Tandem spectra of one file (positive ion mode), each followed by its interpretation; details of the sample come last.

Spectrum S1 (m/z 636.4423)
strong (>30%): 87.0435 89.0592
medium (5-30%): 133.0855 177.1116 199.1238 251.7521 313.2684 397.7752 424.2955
No confident formula. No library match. The spectrum may be mixed. Eluted at 248 s. CE 35.

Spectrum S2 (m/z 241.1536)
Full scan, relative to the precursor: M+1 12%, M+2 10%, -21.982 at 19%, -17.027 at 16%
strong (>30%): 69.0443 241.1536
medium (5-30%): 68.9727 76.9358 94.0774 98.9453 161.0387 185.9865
Best ion formula, uncertain: C12H21N2O3+. Eluted at 248 s. CE 35.
Fragment ions: 241.1536 C12H21N2O3+ (precursor) | 69.0443 C3H5N2+

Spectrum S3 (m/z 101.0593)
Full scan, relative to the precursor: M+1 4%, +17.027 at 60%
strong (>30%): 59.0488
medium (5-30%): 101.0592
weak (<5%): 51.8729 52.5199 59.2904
The ion is C5H9O2+. This scan alone may not settle the call. Eluted at 249 s. CE 35.
Possible structures for C5H8O2 [M+H]+ (probability): CCC(=O)C(C)=O 24% | Allyl acetate, C=CCOC(C)=O 6% | other 70%
Fragment ions: 101.0592 C5H9O2+ (precursor) | 59.0488 C3H7O+ loss of C2H2O

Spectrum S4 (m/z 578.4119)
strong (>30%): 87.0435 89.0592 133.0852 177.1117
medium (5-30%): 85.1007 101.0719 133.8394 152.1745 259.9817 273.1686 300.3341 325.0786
No confident formula. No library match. The spectrum may be mixed. Eluted at 249 s. CE 35.

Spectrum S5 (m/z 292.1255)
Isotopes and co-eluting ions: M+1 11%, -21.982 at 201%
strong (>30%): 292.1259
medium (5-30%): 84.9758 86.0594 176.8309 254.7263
Best ion formula, uncertain: C12H19N3NaO4+. This scan alone may not settle the call. Eluted at 250 s. CE 35.

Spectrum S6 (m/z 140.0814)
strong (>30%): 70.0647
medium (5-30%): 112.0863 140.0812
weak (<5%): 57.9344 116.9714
Likely formula C6H9N3O ([M+H]+, ion C6H10N3O+). Eluted at 251 s. CE 35.
Fragment ions: 140.0812 C6H10N3O+ (precursor) | 112.0863 C5H10N3+ loss of CO | 70.0647 C4H8N+ loss of C2H2N2O

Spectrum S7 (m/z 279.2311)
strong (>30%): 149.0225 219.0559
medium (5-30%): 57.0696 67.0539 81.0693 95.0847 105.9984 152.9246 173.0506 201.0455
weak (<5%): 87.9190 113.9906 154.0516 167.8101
The ion is C18H31O2+. This scan alone may not settle the call. The spectrum may be mixed. Eluted at 251 s. CE 35.

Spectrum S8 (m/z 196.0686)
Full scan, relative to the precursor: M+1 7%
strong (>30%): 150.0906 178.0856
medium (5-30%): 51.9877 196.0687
Best ion formula, uncertain: C6H11N3NaO3+. Another ion of the same compound would help confirm this. Some main peaks are unassigned, so the spectrum may be mixed. Eluted at 253 s. CE 35.

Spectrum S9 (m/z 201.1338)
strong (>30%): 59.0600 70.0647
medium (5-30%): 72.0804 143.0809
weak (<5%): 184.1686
Likely formula C8H16N4O2 ([M+H]+, ion C8H17N4O2+). The spectrum may be mixed. Eluted at 253 s. CE 35.
Fragment ions: 143.0809 C6H11N2O2+ loss of C2H6N2 | 72.0804 C4H10N+ | 70.0647 C4H8N+ | 59.0600 C2H7N2+

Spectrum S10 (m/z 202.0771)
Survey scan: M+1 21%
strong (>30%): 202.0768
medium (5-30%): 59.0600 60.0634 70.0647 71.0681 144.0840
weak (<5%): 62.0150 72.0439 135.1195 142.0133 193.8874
No confident formula. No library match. Eluted at 254 s. CE 35.

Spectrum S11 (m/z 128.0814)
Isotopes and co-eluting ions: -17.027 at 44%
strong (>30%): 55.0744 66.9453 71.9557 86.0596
Likely formula C5H9N3O ([M+H]+, ion C5H10N3O+). Some main peaks are unassigned, so the spectrum may be mixed. Eluted at 255 s. CE 35.

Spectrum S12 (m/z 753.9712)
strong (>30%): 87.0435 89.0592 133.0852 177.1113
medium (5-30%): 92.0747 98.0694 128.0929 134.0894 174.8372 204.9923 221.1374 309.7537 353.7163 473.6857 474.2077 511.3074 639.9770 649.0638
No confident formula. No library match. The spectrum may be mixed. Eluted at 255 s. CE 35.

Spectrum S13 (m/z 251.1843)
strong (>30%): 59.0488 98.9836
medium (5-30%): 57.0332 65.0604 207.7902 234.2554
Likely formula C12H26O5 ([M+H]+, ion C12H27O5+). The spectrum may be mixed. Eluted at 257 s. CE 35.

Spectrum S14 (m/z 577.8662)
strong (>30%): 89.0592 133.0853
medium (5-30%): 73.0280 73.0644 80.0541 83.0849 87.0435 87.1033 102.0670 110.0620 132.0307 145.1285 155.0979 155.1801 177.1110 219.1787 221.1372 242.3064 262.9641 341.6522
No confident formula. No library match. The spectrum may be mixed. Eluted at 258 s. CE 35.

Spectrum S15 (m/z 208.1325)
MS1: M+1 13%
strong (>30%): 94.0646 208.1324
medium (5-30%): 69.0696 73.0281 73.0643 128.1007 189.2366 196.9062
Likely formula C12H18NO2 ([M]+, ion C12H18NO2+). Eluted at 259 s. CE 35.
Fragment ions: 208.1324 C12H18NO2+ (precursor) | 94.0646 C6H8N+ | 73.0643 C4H9O+ | 73.0281 C3H5O2+ | 69.0696 C5H9+

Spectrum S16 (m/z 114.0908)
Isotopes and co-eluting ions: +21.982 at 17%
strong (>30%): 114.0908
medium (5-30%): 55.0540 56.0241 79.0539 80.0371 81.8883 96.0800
The ion is C6H12NO+. Eluted at 263 s. CE 35.
Possible structures (probability): Leucine, CC(C)CC(N)C(=O)O as [M+H-H2O]+ 30% | Cyclohexanone oxime, ON=C1CCCCC1 as [M+H]+ 6% | other 64%
Fragment ions: 114.0908 C6H12NO+ (precursor) | 96.0800 C6H10N+ loss of H2O | 79.0539 C6H7+ loss of H2O + NH3 | 55.0540 C4H7+ loss of C2H5NO

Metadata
Sample origin: Homo sapiens
MS platform: Obitrap ID-X Tribrid
Decomposition stage: Skeletonised
Clinical group: deceased body donor
Material: tibial bone
Method: HILIC, positive ESI, metabolomics
Time: 872 days post-mortem
Data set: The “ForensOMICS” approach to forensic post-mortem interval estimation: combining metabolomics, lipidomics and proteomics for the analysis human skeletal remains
